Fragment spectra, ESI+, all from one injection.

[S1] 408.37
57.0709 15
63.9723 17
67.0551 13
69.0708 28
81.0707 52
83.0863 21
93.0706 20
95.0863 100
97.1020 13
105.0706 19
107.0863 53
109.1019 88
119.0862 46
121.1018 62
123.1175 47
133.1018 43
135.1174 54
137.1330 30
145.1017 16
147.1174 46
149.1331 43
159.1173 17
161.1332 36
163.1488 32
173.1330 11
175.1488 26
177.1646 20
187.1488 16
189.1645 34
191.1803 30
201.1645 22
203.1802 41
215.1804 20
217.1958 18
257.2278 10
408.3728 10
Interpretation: Tentative composition C30H47+. What was isolated is the M+1 isotope of that ion. Observed at 8.5 min.

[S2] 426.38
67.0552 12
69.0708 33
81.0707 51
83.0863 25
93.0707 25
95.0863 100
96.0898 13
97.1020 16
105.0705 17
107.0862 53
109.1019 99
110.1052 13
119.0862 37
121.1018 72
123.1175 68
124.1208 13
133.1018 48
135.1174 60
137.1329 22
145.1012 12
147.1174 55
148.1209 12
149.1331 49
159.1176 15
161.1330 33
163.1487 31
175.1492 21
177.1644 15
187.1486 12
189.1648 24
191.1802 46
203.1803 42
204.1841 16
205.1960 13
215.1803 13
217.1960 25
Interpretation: Fragments with one fitting formula: 163.1487 C12H19+, 161.1330 C12H17+, 159.1176 C12H15+, 149.1331 C11H17+, 147.1174 C11H15+, 145.1012 C11H13+, 137.1329 C10H17+, 135.1174 C10H15+, 133.1018 C10H13+, 123.1175 C9H15+, 119.0862 C9H11+, 109.1019 C8H13+, 107.0862 C8H11+, 105.0705 C8H9+, 97.1020 C7H13+, 95.0863 C7H11+, 93.0707 C7H9+, 83.0863 C6H11+. Observed at 8.5 min.

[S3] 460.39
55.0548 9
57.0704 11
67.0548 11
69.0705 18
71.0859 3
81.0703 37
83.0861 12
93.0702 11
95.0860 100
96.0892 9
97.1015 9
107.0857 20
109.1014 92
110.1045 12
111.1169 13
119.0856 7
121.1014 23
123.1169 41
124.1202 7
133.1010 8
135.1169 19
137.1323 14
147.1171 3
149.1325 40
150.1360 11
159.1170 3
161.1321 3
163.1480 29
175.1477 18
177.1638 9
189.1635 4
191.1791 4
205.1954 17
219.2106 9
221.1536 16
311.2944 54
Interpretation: Fragments with one fitting formula: 163.1480 C12H19+, 149.1325 C11H17+, 137.1323 C10H17+, 135.1169 C10H15+, 133.1010 C10H13+, 123.1169 C9H15+, 119.0856 C9H11+, 111.1169 C8H15+, 109.1014 C8H13+, 107.0857 C8H11+, 97.1015 C7H13+, 95.0860 C7H11+, 93.0702 C7H9+, 83.0861 C6H11+, 81.0703 C6H9+, 69.0705 C5H9+, 67.0548 C5H7+, 57.0704 C4H9+, 55.0548 C4H7+. Observed at 8.5 min.

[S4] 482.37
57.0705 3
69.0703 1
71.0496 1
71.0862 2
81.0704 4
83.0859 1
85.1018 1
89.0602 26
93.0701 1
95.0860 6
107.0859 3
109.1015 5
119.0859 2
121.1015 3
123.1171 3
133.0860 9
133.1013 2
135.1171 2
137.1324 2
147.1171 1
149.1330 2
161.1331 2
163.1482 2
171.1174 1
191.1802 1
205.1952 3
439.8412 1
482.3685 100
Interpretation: Fragments with one fitting formula: 163.1482 C12H19+, 161.1331 C12H17+, 149.1330 C11H17+, 137.1324 C10H17+, 135.1171 C10H15+, 133.1013 C10H13+, 133.0860 C6H13O3+, 123.1171 C9H15+, 119.0859 C9H11+, 109.1015 C8H13+, 107.0859 C8H11+, 95.0860 C7H11+, 89.0602 C4H9O2+, 81.0704 C6H9+, 71.0862 C5H11+, 57.0705 C4H9+. Observed at 8.5 min.

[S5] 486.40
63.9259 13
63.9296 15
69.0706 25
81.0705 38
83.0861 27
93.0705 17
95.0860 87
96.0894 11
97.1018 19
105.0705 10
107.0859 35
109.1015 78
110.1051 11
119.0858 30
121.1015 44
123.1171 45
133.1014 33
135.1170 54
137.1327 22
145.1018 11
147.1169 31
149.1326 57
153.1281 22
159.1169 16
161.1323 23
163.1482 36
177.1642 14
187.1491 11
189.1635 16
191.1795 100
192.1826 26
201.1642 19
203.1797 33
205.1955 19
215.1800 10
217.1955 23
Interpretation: Fragments with one fitting formula: 163.1482 C12H19+, 161.1323 C12H17+, 159.1169 C12H15+, 153.1281 C10H17O+, 149.1326 C11H17+, 147.1169 C11H15+, 145.1018 C11H13+, 137.1327 C10H17+, 135.1170 C10H15+, 133.1014 C10H13+, 123.1171 C9H15+, 119.0858 C9H11+, 109.1015 C8H13+, 107.0859 C8H11+, 105.0705 C8H9+, 97.1018 C7H13+, 95.0860 C7H11+, 93.0705 C7H9+, 83.0861 C6H11+, 81.0705 C6H9+, 69.0706 C5H9+. Observed at 8.5 min.

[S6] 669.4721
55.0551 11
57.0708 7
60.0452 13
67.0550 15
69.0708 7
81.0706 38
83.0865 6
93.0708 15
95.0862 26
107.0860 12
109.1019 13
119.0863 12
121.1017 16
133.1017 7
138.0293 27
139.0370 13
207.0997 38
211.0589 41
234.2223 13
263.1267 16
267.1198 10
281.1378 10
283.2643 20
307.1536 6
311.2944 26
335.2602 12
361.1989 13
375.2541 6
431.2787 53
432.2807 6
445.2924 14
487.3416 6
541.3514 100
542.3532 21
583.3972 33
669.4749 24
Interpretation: Fragments with one fitting formula: 138.0293 C5H4N3O2+, 133.1017 C10H13+, 119.0863 C9H11+, 109.1019 C8H13+, 107.0860 C8H11+, 95.0862 C7H11+, 81.0706 C6H9+, 67.0550 C5H7+. Observed at 8.5 min.

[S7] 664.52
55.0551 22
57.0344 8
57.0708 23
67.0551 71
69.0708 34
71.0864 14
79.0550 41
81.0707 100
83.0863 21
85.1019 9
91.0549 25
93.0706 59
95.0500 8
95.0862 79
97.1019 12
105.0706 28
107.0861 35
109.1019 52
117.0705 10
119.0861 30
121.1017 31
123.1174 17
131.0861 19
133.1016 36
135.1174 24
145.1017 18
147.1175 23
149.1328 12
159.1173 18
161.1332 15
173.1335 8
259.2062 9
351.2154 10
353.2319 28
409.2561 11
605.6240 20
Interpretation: Fragments with one fitting formula: 161.1332 C12H17+, 159.1173 C12H15+, 149.1328 C11H17+, 147.1175 C11H15+, 145.1017 C11H13+, 135.1174 C10H15+, 133.1016 C10H13+, 131.0861 C10H11+, 123.1174 C9H15+, 119.0861 C9H11+, 117.0705 C9H9+, 109.1019 C8H13+, 107.0861 C8H11+, 105.0706 C8H9+, 97.1019 C7H13+, 95.0862 C7H11+, 95.0500 C6H7O+, 93.0706 C7H9+, 91.0549 C7H7+, 85.1019 C6H13+, 83.0863 C6H11+, 81.0707 C6H9+, 79.0550 C6H7+. Observed at 8.5 min.

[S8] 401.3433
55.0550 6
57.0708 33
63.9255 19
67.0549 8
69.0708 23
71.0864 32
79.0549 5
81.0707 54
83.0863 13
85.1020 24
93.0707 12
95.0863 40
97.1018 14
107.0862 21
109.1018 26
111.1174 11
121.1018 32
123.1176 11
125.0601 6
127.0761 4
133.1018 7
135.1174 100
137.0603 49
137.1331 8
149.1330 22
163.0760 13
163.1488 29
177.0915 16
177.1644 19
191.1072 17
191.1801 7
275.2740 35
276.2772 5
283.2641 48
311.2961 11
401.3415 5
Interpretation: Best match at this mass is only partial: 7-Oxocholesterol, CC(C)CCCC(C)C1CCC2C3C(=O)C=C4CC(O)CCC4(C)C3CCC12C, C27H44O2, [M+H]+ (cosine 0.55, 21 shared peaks). Fragments with one fitting formula: 163.1488 C12H19+, 149.1330 C11H17+, 137.1331 C10H17+, 137.0603 C8H9O2+, 135.1174 C10H15+, 133.1018 C10H13+, 125.0601 C7H9O2+, 123.1176 C9H15+, 111.1174 C8H15+, 109.1018 C8H13+, 107.0862 C8H11+, 97.1018 C7H13+, 95.0863 C7H11+, 93.0707 C7H9+, 85.1020 C6H13+, 83.0863 C6H11+, 81.0707 C6H9+, 67.0549 C5H7+, 55.0550 C4H7+. Observed at 8.6 min.

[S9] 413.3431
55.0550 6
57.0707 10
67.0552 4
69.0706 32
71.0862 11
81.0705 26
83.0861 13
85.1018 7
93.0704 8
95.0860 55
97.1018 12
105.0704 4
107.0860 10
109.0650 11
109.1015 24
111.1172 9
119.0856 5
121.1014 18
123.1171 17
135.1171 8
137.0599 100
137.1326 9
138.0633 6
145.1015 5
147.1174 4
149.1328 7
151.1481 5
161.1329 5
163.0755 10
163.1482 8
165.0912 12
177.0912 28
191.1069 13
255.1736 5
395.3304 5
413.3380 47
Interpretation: Fragments with one fitting formula: 163.1482 C12H19+, 151.1481 C11H19+, 149.1328 C11H17+, 137.1326 C10H17+, 135.1171 C10H15+, 123.1171 C9H15+, 111.1172 C8H15+, 109.1015 C8H13+, 109.0650 C7H9O+, 107.0860 C8H11+, 97.1018 C7H13+, 95.0860 C7H11+, 93.0704 C7H9+, 85.1018 C6H13+, 83.0861 C6H11+, 81.0705 C6H9+, 71.0862 C5H11+, 69.0706 C5H9+, 57.0707 C4H9+, 55.0550 C4H7+. Observed at 8.6 min.

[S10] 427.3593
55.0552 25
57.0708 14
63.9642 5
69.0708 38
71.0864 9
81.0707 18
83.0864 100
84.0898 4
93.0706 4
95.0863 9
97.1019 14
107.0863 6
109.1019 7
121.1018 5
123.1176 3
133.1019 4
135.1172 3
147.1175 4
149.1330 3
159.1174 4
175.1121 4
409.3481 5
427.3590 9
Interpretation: Fragments with one fitting formula: 109.1019 C8H13+, 107.0863 C8H11+, 97.1019 C7H13+, 95.0863 C7H11+, 83.0864 C6H11+, 81.0707 C6H9+. Observed at 8.6 min.

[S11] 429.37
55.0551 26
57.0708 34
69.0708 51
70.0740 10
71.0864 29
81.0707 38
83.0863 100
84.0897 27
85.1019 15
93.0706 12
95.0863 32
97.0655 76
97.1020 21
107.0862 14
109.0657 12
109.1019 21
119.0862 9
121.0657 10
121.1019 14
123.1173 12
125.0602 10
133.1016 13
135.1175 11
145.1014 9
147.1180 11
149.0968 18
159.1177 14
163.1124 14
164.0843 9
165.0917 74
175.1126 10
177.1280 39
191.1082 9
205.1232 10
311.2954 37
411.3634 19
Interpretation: Fragments with one fitting formula: 165.0917 C10H13O2+, 163.1124 C11H15O+, 159.1177 C12H15+, 149.0968 C10H13O+, 145.1014 C11H13+, 135.1175 C10H15+, 133.1016 C10H13+, 125.0602 C7H9O2+, 123.1173 C9H15+, 121.0657 C8H9O+, 119.0862 C9H11+, 109.1019 C8H13+, 109.0657 C7H9O+, 107.0862 C8H11+, 97.1020 C7H13+, 97.0655 C6H9O+, 95.0863 C7H11+, 93.0706 C7H9+, 85.1019 C6H13+, 83.0863 C6H11+, 81.0707 C6H9+. Observed at 8.6 min.

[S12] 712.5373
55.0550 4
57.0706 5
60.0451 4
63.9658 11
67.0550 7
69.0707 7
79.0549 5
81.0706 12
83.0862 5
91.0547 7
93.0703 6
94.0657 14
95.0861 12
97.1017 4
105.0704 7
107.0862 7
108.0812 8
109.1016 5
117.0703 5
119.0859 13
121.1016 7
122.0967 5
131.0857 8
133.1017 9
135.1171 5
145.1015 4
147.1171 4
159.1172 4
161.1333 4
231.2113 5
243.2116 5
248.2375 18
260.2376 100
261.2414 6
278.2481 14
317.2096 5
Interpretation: Fragments with one fitting formula: 135.1171 C10H15+, 133.1017 C10H13+, 131.0857 C10H11+, 122.0967 C8H12N+, 119.0859 C9H11+, 117.0703 C9H9+, 108.0812 C7H10N+, 107.0862 C8H11+, 105.0704 C8H9+, 95.0861 C7H11+, 94.0657 C6H8N+, 93.0703 C7H9+, 91.0547 C7H7+, 83.0862 C6H11+, 81.0706 C6H9+, 79.0549 C6H7+, 67.0550 C5H7+. Observed at 8.6 min.

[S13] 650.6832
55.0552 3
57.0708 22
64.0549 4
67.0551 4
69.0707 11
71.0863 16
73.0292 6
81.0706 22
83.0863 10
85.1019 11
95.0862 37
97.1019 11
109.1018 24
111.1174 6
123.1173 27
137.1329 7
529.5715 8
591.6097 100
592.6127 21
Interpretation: Fragments with one fitting formula: 137.1329 C10H17+, 123.1173 C9H15+, 111.1174 C8H15+, 109.1018 C8H13+, 97.1019 C7H13+, 95.0862 C7H11+, 85.1019 C6H13+, 83.0863 C6H11+, 81.0706 C6H9+, 73.0292 C3H5O2+, 71.0863 C5H11+, 69.0707 C5H9+. Observed at 8.6 min.

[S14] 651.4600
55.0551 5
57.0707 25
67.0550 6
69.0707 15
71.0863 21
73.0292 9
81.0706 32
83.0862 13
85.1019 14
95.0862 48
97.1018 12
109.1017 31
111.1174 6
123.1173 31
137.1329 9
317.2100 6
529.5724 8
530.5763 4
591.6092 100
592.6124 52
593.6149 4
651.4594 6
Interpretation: Fragments with one fitting formula: 137.1329 C10H17+, 123.1173 C9H15+, 111.1174 C8H15+, 109.1017 C8H13+, 97.1018 C7H13+, 95.0862 C7H11+, 85.1019 C6H13+, 83.0862 C6H11+, 81.0706 C6H9+, 73.0292 C3H5O2+, 71.0863 C5H11+, 69.0707 C5H9+, 67.0550 C5H7+. Observed at 8.6 min.

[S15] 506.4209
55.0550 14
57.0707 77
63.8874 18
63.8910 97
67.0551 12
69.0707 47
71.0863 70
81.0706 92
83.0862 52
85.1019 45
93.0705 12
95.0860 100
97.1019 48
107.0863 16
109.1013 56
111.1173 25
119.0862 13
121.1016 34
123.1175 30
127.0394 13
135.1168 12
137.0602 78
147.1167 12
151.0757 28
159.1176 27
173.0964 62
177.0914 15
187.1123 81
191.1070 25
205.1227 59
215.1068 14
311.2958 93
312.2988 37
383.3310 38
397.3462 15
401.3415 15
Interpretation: Fragments with one fitting formula: 159.1176 C12H15+, 147.1167 C11H15+, 137.0602 C8H9O2+, 135.1168 C10H15+, 127.0394 C6H7O3+, 123.1175 C9H15+, 119.0862 C9H11+, 111.1173 C8H15+, 109.1013 C8H13+, 107.0863 C8H11+, 97.1019 C7H13+, 95.0860 C7H11+, 93.0705 C7H9+, 85.1019 C6H13+, 83.0862 C6H11+, 81.0706 C6H9+, 71.0863 C5H11+, 69.0707 C5H9+, 67.0551 C5H7+, 57.0707 C4H9+, 55.0550 C4H7+. Observed at 8.6 min.

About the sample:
Source: Euphorbiaceae
MS platform: Q-Exactive Plus
Preparation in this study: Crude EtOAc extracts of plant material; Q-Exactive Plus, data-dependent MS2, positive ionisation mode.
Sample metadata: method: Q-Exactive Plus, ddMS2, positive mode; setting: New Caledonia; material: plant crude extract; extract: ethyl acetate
Title: New Caledonian Euphorbiaceae part1
Keywords: euphorbiaceae, new-caledonia
